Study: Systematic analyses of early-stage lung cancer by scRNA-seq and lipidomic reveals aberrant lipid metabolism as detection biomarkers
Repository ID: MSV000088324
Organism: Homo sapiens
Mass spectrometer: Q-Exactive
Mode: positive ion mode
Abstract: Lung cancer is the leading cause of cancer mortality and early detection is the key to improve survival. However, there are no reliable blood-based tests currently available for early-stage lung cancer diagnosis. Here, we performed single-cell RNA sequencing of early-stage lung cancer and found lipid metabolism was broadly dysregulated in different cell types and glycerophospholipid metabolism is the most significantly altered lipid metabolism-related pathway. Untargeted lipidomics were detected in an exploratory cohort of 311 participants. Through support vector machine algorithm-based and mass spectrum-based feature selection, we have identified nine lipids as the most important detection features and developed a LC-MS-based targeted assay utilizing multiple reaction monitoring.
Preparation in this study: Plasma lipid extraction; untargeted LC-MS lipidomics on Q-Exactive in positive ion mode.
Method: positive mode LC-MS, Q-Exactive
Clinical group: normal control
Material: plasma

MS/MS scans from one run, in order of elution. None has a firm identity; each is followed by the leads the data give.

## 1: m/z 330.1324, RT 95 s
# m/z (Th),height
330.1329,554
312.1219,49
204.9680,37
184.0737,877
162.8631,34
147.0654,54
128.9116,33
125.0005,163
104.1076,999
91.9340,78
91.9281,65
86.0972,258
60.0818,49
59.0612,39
Fragments: 312.1219 C11H23NO7P+, 147.0654 C6H11O4+, 125.0005 C2H6O4P+, 104.1076 C5H14NO+, 86.0972 C5H12N+, 60.0818 C3H10N+. Tentatively the lipid LPC 3:0;O (C11H24NO8P, [M+H]+).

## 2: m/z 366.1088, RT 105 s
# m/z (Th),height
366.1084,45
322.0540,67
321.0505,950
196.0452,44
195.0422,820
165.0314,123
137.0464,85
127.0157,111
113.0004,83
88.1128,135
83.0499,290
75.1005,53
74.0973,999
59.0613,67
Fragments with one fitting formula: 88.1128 C5H14N+, 74.0973 C4H12N+, 59.0613 C2H7N2+. Formula candidates: C19H16N3O5+ (81% of fragment height).

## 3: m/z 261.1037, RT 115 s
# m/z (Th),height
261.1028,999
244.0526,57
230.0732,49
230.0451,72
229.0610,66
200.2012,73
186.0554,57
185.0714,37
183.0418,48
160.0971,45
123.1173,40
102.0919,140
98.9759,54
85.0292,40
Fragments with one fitting formula: 123.1173 C9H15+.

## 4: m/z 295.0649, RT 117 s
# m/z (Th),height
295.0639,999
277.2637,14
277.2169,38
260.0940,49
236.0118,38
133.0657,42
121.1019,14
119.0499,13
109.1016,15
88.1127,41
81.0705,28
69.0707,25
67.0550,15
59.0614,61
Fragments with one fitting formula: 88.1127 C5H14N+, 81.0705 C6H9+, 69.0707 C5H9+, 67.0550 C5H7+, 59.0614 C2H7N2+.

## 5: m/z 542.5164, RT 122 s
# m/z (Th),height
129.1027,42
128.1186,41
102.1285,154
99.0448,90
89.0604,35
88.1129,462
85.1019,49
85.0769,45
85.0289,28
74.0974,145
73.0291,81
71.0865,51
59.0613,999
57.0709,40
Tentative composition C33H68NO4+. The call may need more than this one scan. Much of the strong signal is not assigned to this ion.

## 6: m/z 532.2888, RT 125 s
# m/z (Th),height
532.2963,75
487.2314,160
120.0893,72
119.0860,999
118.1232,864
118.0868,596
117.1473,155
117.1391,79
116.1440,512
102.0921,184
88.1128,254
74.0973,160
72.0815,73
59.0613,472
Neutral losses: C2H7N to 487.2314. Fragments with one fitting formula: 119.0860 C9H11+, 118.1232 C6H16NO+, 118.0868 C5H12NO2+, 116.1440 C7H18N+, 59.0613 C2H7N2+.

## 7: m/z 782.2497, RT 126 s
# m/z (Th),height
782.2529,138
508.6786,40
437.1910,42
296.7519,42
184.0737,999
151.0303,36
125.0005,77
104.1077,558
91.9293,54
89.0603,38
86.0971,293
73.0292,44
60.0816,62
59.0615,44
Fragments with one fitting formula: 104.1077 C5H14NO+, 86.0971 C5H12N+, 60.0816 C3H10N+.

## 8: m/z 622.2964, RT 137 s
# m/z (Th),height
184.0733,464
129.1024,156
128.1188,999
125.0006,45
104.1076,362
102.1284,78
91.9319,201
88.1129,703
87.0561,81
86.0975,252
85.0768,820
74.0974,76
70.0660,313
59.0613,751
Fragments with one fitting formula: 104.1076 C5H14NO+, 88.1129 C5H14N+, 85.0768 C4H9N2+, 70.0660 C4H8N+, 59.0613 C2H7N2+.
